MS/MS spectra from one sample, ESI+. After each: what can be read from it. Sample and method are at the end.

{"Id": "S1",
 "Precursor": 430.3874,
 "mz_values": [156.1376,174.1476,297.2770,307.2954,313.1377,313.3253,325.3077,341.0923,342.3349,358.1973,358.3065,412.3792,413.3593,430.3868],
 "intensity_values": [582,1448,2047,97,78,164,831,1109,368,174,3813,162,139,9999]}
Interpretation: Composition C25H52NO4+; not identified further. Likely class: Fatty Acyls. A better scan would help confirm this. (p = 0.93). Observed at 246 s.
Annotated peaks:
  430.3868 C25H52NO4+ (precursor)
  412.3792 C25H50NO3+ (loss of H2O)
  342.3349 C21H44NO2+ (loss of C4H8O2)
  325.3077 C21H41O2+
  297.2770 C19H37O2+
  174.1476 C9H20NO2+
  156.1376 C9H18NO+

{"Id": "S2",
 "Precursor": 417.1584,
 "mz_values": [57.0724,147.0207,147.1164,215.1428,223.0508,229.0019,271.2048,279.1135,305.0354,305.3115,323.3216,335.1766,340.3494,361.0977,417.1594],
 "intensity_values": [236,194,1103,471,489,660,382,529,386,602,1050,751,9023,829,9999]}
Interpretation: Composition C19H31O6P2+; not identified further. A better scan would help confirm this. Observed at 275 s.

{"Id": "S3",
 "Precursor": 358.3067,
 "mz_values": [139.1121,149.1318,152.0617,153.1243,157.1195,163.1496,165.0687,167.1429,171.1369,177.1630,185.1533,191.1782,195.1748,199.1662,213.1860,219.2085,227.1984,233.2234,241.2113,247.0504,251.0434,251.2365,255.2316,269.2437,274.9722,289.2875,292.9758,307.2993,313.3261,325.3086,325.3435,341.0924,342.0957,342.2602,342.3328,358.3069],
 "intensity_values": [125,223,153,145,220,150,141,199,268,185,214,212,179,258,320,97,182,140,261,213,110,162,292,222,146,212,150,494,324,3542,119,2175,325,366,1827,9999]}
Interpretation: Tentative composition C22H41NNaO+. Another ion of the same compound would help confirm this. Observed at 245 s.

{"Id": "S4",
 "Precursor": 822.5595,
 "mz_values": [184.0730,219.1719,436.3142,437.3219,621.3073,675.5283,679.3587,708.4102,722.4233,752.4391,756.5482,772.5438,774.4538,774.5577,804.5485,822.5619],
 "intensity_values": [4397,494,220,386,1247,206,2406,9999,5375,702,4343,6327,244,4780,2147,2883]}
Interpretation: Tentative composition C46H81NO9P+. A better scan would help confirm this. Observed at 282 s.

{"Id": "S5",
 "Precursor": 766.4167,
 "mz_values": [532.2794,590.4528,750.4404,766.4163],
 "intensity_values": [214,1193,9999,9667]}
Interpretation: Tentative composition C44H61KN3O6+. Another ion of the same compound would help confirm this. Observed at 258 s.

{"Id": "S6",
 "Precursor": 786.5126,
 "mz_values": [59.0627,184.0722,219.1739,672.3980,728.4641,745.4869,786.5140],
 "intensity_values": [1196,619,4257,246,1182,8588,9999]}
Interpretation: Tentative composition C46H68N5O6+. Another ion of the same compound would help confirm this. (p = 0.83). Observed at 256 s.
Annotated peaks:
  786.5140 C46H68N5O6+ (precursor)
  745.4869 C44H65N4O6+ (loss of C2H3N)
  728.4641 C44H62N3O6+ (loss of C2H6N2)
  219.1739 C15H23O+
  184.0722 C7H10N3O3+

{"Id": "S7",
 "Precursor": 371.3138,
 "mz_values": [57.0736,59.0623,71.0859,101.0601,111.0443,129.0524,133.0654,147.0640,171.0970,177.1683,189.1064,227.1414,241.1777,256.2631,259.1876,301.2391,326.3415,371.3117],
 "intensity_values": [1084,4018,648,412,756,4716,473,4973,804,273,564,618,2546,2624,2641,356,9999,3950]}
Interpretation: Composition C22H43O4+; not identified further. A better scan would help confirm this. Much of the strong signal is not assigned to this ion. Observed at 255 s.

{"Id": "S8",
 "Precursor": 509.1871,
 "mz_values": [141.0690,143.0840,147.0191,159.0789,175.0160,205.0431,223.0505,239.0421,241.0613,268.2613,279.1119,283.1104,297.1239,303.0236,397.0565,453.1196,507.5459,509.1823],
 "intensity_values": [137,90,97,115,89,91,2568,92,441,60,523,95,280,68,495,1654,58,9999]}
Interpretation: Likely metal adduct ion. (p = 0.66). Observed at 283 s.

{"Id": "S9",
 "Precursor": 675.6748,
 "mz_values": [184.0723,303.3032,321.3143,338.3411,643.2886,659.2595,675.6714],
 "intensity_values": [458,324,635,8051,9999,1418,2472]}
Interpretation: Composition C44H87N2O2+; not identified further. A better scan would help confirm this. Observed at 281 s.

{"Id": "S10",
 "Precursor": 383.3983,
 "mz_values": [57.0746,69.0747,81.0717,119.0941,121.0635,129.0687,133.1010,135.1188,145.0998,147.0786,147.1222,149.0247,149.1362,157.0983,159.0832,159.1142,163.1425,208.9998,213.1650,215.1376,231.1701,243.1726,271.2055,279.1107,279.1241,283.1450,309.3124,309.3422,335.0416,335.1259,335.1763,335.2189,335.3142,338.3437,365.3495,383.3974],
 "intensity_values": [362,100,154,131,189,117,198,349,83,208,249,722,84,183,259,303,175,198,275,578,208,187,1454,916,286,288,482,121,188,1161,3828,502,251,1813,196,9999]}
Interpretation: Tentative composition C24H51N2O+. A better scan would help confirm this. Observed at 278 s.

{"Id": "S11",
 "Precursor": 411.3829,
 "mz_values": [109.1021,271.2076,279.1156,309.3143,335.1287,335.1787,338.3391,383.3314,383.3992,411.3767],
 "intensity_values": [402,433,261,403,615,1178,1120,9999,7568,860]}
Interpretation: Tentative composition C26H51O3+. A better scan would help confirm this. Much of the strong signal is not assigned to this ion. Observed at 279 s.

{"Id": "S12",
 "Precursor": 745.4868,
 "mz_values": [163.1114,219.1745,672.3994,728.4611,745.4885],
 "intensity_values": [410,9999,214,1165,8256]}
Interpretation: [M+NH4]+ of C44H61N3O6; best candidate, uncertain: CC(C)(C)c1cc(Cn2c(=O)n(Cc3cc(C(C)(C)C)c(O)c(C(C)(C)C)c3)c(=O)n(Cc3cc(C(C)(C)C)c(O)c(C(C)(C)C)c3)c2=O)ccc1O. Likely class: Benzene and substituted derivatives. (p = 0.67). Observed at 255 s.
Annotated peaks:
  745.4885 C44H65N4O6+ (precursor)
  728.4611 C44H62N3O6+ (loss of NH3)
  219.1745 C15H23O+
  163.1114 C11H15O+
Structure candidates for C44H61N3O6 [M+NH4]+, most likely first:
  CC(C)(C)c1cc(Cn2c(=O)n(Cc3cc(C(C)(C)C)c(O)c(C(C)(C)C)c3)c(=O)n(Cc3cc(C(C)(C)C)c(O)c(C(C)(C)C)c3)c2=O)ccc1O 67%
  something else 33%

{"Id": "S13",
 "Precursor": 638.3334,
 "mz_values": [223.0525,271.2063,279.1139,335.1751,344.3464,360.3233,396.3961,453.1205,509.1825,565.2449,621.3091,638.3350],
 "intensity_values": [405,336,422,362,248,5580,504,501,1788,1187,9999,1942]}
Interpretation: Tentative composition C33H54NO7P2+. (p = 0.59). Observed at 273 s.
Annotated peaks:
  638.3350 C33H54NO7P2+ (precursor)
  621.3091 C33H51O7P2+ (loss of NH3)
  565.2449 C29H43O7P2+ (loss of C4H11N)
  509.1825 C25H35O7P2+
  453.1205 C21H27O7P2+
  279.1139 C15H20O3P+
Structure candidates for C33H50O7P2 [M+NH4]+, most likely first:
  CC(C)(C)c1ccc(OP2OCC3(CO2)COP(=O)(Oc2ccc(C(C)(C)C)cc2C(C)(C)C)OC3)c(C(C)(C)C)c1 39%
  something else 61%

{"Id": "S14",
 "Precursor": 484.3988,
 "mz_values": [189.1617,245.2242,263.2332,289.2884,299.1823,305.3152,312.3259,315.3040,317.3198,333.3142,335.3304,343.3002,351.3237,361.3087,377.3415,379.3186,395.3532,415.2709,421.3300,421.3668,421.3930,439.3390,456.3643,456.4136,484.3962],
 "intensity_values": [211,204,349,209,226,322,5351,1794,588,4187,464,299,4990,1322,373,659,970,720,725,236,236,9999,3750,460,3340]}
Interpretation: Formula candidates: C28H54NO5+ (67% of fragment height). Under C28H54NO5+: fragment formulas: 439.3390 C26H47O5+, 421.3300 C26H45O4+, 395.3532 C25H47O3+, 379.3186 C24H43O3+, 351.3237 C23H43O2+, 335.3304 C23H43O+, 333.3142 C23H41O+, 317.3198 C23H41+, 312.3259 C20H42NO+. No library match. Observed at 243 s.

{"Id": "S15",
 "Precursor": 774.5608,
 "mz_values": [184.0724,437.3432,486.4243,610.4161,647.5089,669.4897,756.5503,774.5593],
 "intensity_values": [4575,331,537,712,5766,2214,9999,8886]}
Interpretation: Tentatively the lipid PC 34:2;O (C42H80NO9P, [M+H]+). A better scan would help confirm this. (p = 0.70). Observed at 269 s.
Annotated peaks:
  774.5593 C42H81NO9P+ (precursor)
  756.5503 C42H79NO8P+ (loss of H2O)
  184.0724 C5H15NO4P+

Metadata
Organism: Homo sapiens
Material: plasma
Dataset: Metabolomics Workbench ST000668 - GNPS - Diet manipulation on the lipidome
